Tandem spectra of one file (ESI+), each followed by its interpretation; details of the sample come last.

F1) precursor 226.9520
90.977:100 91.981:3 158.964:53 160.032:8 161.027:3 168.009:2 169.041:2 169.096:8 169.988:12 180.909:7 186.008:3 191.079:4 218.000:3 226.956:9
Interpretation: Reads as inorganic or metal-containing ion. A better scan would help confirm this. Observed at 17 s.

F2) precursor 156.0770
83.060:1 95.062:2[C5H7N2+ (loss of CH3NO2)] 96.065:2 110.070:52[C5H8N3+ histidine immonium] 111.076:2 128.016:1 133.038:2 137.047:4 140.088:1 146.028:3 151.049:2 156.077:100[C6H10N3O2+ (precursor)]
Interpretation: Likely histidine, NC(Cc1c[nH]cn1)C(=O)O (C6H9N3O2, [M+H]+). Likely class: Carboxylic acids and derivatives. A better scan would help confirm this. Observed at 19 s.
Candidates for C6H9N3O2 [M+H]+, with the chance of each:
  histidine, NC(Cc1c[nH]cn1)C(=O)O: 0.84
  not listed: 0.16

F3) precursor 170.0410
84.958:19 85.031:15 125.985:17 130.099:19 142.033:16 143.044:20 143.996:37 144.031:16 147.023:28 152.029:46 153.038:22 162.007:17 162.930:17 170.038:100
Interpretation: Unknown. Observed at 23 s.

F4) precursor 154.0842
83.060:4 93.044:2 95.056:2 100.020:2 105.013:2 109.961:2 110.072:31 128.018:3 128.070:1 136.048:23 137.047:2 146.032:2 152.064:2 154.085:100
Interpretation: Tentative composition C6H13NNaO2+. A better scan would help confirm this. Observed at 28 s.

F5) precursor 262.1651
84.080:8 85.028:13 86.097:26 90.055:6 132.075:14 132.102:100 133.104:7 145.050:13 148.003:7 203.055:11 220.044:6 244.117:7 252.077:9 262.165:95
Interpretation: Low-mass fragments fit 90.055 C3H8NO2+, 86.097 C5H12N+, 84.080 C5H10N+. Possible markers: 86.097 (leucine or isoleucine immonium). Tentative formulas, best first: C12H24NO5+, score 0.44. Observed at 28 s.

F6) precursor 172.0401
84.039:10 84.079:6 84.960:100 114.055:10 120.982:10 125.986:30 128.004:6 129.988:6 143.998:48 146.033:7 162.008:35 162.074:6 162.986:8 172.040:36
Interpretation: Composition C5H11NNaO2S+; not identified further. Another ion of the same compound would help confirm this. Observed at 29 s.

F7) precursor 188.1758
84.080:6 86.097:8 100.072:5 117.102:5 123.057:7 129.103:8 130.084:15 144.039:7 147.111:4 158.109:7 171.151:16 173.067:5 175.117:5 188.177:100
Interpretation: Tentative composition C9H22N3O+. A better scan would help confirm this. Observed at 32 s.

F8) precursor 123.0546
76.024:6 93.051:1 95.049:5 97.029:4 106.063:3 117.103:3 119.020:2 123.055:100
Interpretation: Composition C6H7N2O+; not identified further. A better scan would help confirm this. Observed at 35 s.

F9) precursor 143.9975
84.067:11 84.960:100[CH3Cl2+ (loss of C2H5NO)] 98.977:40[C2H5Cl2+ (loss of CH3NO)] 100.114:9 102.972:9 110.007:7 116.987:44 119.021:21 120.065:8 125.983:21 133.984:10 134.995:14 142.043:18 144.000:11
Interpretation: Tentative composition C3H8Cl2NO+. Another ion of the same compound would help confirm this. Observed at 37 s.

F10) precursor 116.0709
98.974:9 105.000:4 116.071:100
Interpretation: Tentative composition C5H10NO2+. May be an in-source fragment. Observed at 43 s.

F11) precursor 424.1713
84.044:3 120.081:36[C8H10N+] 130.053:4 144.060:4 148.062:3 166.087:100[C9H12NO2+] 167.091:7 168.091:3 186.076:3 195.076:3 204.087:10[C8H14NO5+] 219.136:3 241.085:3 259.094:11
Interpretation: [M+H]+ of C19H25N3O8; a weak lead is Glu-Glu-Phe, NC(CCC(=O)O)C(=O)NC(CCC(=O)O)C(=O)NC(Cc1ccccc1)C(=O)O or something close to it. Observed at 45 s.
Candidates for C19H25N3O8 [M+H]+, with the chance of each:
  Glu-Glu-Phe, NC(CCC(=O)O)C(=O)NC(CCC(=O)O)C(=O)NC(Cc1ccccc1)C(=O)O: 0.18
  not listed: 0.82

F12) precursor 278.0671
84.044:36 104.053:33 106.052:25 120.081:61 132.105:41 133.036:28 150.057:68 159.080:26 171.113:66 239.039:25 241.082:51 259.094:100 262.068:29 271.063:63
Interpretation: Low-mass fragments fit 120.081 C8H10N+. Possible markers: 120.081 (phenylalanine immonium). Observed at 46 s.

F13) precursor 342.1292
86.097:10[C5H12N+] 116.071:100[C5H10NO2+] 132.103:18[C6H14NO2+] 161.101:8 181.064:17[C13H9O+ (loss of CH11N3O6)] 196.061:8[C9H10NO4+ (loss of C5H10N2O3)] 209.058:7 226.117:8[C10H16N3O3+ (loss of C4H4O4)] 227.069:9 227.106:17 244.128:10[C10H18N3O4+ (loss of C4H2O3)] 271.061:9 315.053:19 342.133:17[C14H20N3O7+ (precursor)]
Interpretation: Tentative composition C14H20N3O7+. A better scan would help confirm this. Observed at 46 s.

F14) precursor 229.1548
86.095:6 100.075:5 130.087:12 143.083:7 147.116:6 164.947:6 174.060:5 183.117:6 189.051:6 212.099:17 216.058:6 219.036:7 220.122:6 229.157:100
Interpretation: Low-mass fragments fit 86.095 C5H12N+. Possible markers: 86.095 (leucine or isoleucine immonium). Observed at 48 s.

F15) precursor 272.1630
116.070:80[C5H10NO2+ (loss of C7H12N2O2)] 127.090:100 130.088:29[C6H12NO2+ (loss of C6H10N2O2)] 137.046:43 139.051:36[C6H7N2O2+ (loss of C6H15NO2)] 155.081:99[C7H11N2O2+ (loss of C5H11NO2)] 157.073:29 165.076:53 173.088:31 175.110:75 227.133:32 240.118:41 255.134:62[C12H19N2O4+ (loss of NH3)] 264.081:32
Interpretation: Tentative composition C12H22N3O4+. A better scan would help confirm this. Observed at 49 s.

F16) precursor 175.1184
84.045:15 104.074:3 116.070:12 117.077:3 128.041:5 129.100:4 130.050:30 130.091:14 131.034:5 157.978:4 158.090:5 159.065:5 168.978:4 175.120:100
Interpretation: Tentative composition C6H15N4O2+. A better scan would help confirm this. Observed at 50 s.

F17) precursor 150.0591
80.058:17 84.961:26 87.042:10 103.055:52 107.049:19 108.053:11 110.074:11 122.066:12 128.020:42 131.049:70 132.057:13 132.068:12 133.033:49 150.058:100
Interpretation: Losses from the precursor: NH3 to 133.033. Observed at 53 s.

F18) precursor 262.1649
84.046:3[C4H6NO+ (loss of C8H18O4)] 85.029:15[C4H5O2+ (loss of C8H19NO3)] 86.097:20[C5H12N+ (loss of C7H12O5)] 120.085:3 122.073:4 132.102:9[C6H14NO2+ (loss of C6H10O3)] 136.081:2 145.050:3[C6H9O4+ (loss of C6H15NO)] 147.111:4 148.062:3[C5H10NO4+ (loss of C7H14O)] 197.133:4 243.134:5 245.060:3 262.165:100[C12H24NO5+ (precursor)]
Interpretation: Likely formula C12H23NO5 ([M+H]+, ion C12H24NO5+). Observed at 54 s.

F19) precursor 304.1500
84.043:37[C4H6NO+] 116.071:100[C5H10NO2+ (loss of C7H12N2O4)] 133.063:30 141.066:30[C6H9N2O2+ (loss of C6H13NO4)] 143.118:38[C7H15N2O+ (loss of C5H7NO5)] 156.080:27[C11H10N+ (loss of CH12N2O6)] 174.068:58 174.088:34[C6H12N3O3+ (loss of C6H10O3)] 187.074:55 189.091:32 201.127:53 286.139:34[C12H20N3O5+ (loss of H2O)] 302.170:37 304.147:66[C12H22N3O6+ (precursor)]
Interpretation: Tentative composition C12H22N3O6+. A better scan would help confirm this. Observed at 55 s.

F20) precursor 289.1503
86.096:13[C5H12N+] 101.071:12[C4H9N2O+ (loss of C7H12N2O4)] 116.070:12[C5H10NO2+ (loss of C6H11N3O3)] 130.048:12 145.051:11 158.065:12 171.120:12 175.116:20 187.110:19 187.145:20[C9H19N2O2+ (loss of C2H2N2O3)] 209.091:11[C10H13N2O3+ (loss of CH8N2O2)] 217.117:14[C9H17N2O4+ (loss of C2H4N2O)] 230.104:32[C10H16NO5+ (loss of CH5N3)] 289.149:100[C11H21N4O5+ (precursor)]
Interpretation: Likely formula C11H20N4O5 ([M+H]+, ion C11H21N4O5+). A better scan would help confirm this. Observed at 55 s.

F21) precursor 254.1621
86.097:2[C5H12N+ (loss of C6H8N4O2)] 102.058:1 120.081:5[C8H10N+ (loss of C3H10N4O2)] 121.086:1 125.073:3 130.089:2 137.047:4[C5H5N4O+ (loss of C6H15NO)] 167.120:4 182.084:1 194.132:2 195.114:27[C10H15N2O2+ (loss of CH5N3)] 196.115:2 237.134:3[C11H17N4O2+ (loss of NH3)] 254.162:100[C11H20N5O2+ (precursor)]
Interpretation: [M+H]+ of C11H19N5O2; a weak lead is Verpacamide A, NC(N)=NCCCC1NC(=O)C2CCCN2C1=O or something close to it. Observed at 56 s.
Candidates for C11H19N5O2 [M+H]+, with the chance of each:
  Verpacamide A, NC(N)=NCCCC1NC(=O)C2CCCN2C1=O: 0.52
  not listed: 0.48

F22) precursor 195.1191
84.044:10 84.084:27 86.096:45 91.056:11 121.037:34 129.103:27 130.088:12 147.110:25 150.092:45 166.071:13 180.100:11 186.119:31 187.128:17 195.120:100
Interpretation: Low-mass fragments fit 86.096 C5H12N+. Possible markers: 86.096 (leucine or isoleucine immonium). Observed at 58 s.

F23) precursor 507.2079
116.071:69[C5H10NO2+] 117.075:10 120.081:32[C8H10N+] 166.086:89[C9H12NO2+] 181.061:7[C8H9N2O3+] 196.062:11 204.084:12 304.154:10[C17H22NO4+] 333.184:7 342.130:100 343.137:12 361.148:8 504.261:7 505.281:9
Interpretation: Likely formula C23H30N4O9 ([M+H]+, ion C23H31N4O9+). Observed at 59 s.

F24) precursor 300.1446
85.030:49[C4H5O2+] 97.029:21[C5H5O2+] 116.071:69[C5H10NO2+ (loss of C9H12O4)] 121.065:88[C8H9O+ (loss of C6H13NO5)] 129.100:18 145.048:27[C6H9O4+ (loss of C8H13NO2)] 159.076:22 163.062:35 166.089:36 174.070:44 196.098:21[C10H14NO3+ (loss of C4H8O3)] 214.103:19 272.175:19 282.136:100[C14H20NO5+ (loss of H2O)]
Interpretation: Tentative composition C14H22NO6+. A better scan would help confirm this. Observed at 59 s.

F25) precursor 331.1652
116.073:20 120.081:70[C8H10N+] 166.086:100[C9H12NO2+ (loss of C9H11NO2)] 167.092:14 185.093:28[C8H13N2O3+ (loss of C10H10O)] 187.107:19[C8H15N2O3+ (loss of C10H8O)] 187.141:20 197.092:14[C9H13N2O3+ (loss of C9H10O)] 201.127:15[C14H17O+ (loss of C4H6N2O3)] 213.086:31[C9H13N2O4+ (loss of C9H10)] 215.138:29[C10H19N2O3+ (loss of C8H4O)] 229.117:15[C10H17N2O4+ (loss of C8H6)] 271.147:11 329.182:23
Interpretation: Tentative composition C18H23N2O4+. Observed at 59 s.

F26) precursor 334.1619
86.096:56[C5H12N+] 105.067:30[C3H9N2O2+] 118.088:66 120.078:35[C3H10N3O2+] 166.088:59[C9H12NO2+ (loss of C4H12N2O5)] 167.091:30[C6H15O5+ (loss of C7H9N3O2)] 189.083:43 201.123:57[C9H17N2O3+ (loss of C4H7NO4)] 215.135:47 217.084:100 228.136:29 229.113:56 316.149:67[C13H22N3O6+ (loss of H2O)] 332.184:46
Interpretation: Tentative composition C13H24N3O7+. A better scan would help confirm this. Observed at 62 s.
Candidates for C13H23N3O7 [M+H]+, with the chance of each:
  Val-Glu-Ser, CC(C)C(N)C(=O)NC(CCC(=O)O)C(=O)NC(CO)C(=O)O: 0.09
  Ser-Glu-Val, CC(C)C(NC(=O)C(CCC(=O)O)NC(=O)C(N)CO)C(=O)O: 0.06
  not listed: 0.85

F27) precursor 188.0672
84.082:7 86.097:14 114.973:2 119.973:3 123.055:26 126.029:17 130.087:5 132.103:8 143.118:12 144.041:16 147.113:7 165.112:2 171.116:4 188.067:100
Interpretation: Composition C6H10N3O4+; not identified further. Observed at 63 s.

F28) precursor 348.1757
86.096:30[C5H12N+] 120.082:39[C8H10N+] 148.059:41[C5H10NO4+] 175.115:26 180.084:30 215.139:51[C10H19N2O3+ (loss of C4H7NO4)] 229.117:81[C10H17N2O4+ (loss of C4H9NO3)] 231.097:89[C9H15N2O5+ (loss of C5H11NO2)] 283.093:31 329.150:52 329.181:31 330.163:41[C14H24N3O6+ (loss of H2O)] 331.101:26 348.176:100[C14H26N3O7+ (precursor)]
Interpretation: Tentative composition C14H26N3O7+. The call may need more than this one scan. Observed at 69 s.
Candidates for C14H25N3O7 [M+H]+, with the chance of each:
  Asp-Thr-Leu, CC(C)CC(NC(=O)C(NC(=O)C(N)CC(=O)O)C(C)O)C(=O)O: 0.05
  Asp-Thr-Ile, CCC(C)C(NC(=O)C(NC(=O)C(N)CC(=O)O)C(C)O)C(=O)O: 0.05
  not listed: 0.90

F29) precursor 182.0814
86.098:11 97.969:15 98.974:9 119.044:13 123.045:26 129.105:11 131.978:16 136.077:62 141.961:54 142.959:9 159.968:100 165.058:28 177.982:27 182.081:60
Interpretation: Composition C9H12NO3+; not identified further. Some main peaks are unassigned, so the spectrum may be mixed. Observed at 69 s.

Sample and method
Species: Mus musculus
Acquired on: maXis
Strain: C57Bl/6
Method: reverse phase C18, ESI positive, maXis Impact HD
Health: NASH, obesity, HCC,CD8KO, ABX
Material: feces
Extract: ethanol-water (9:1)
Time: 11 months
Treatment: high-fat diet
Antibiotics: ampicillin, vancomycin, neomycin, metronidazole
Genotype: Cd8a knockout
Study: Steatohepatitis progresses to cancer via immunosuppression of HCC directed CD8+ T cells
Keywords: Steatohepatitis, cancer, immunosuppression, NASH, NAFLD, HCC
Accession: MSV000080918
